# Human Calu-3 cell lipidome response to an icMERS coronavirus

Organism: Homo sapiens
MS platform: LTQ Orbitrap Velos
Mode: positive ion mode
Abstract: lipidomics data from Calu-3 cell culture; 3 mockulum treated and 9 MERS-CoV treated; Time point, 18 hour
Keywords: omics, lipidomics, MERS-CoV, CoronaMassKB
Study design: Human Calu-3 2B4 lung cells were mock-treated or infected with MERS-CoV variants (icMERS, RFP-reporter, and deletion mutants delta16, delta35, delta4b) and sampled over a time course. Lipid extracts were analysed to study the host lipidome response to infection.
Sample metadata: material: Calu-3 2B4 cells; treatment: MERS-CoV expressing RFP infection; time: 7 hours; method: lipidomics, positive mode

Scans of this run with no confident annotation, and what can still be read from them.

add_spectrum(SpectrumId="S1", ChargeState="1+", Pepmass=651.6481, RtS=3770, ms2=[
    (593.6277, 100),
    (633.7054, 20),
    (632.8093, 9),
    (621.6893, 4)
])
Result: Likely inorganic or metal-containing ion. A better scan would help confirm this.

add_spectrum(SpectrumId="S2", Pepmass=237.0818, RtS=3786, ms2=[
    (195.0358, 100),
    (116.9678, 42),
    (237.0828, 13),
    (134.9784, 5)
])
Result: Reads as calcium adduct ion (CaC8H21O3S+).

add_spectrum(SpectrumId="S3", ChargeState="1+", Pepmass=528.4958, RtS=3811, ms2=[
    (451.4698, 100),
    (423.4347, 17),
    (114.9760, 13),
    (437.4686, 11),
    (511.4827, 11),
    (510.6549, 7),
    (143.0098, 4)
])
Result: Ion formula probably C32H66NO4+. A better scan would help confirm this.
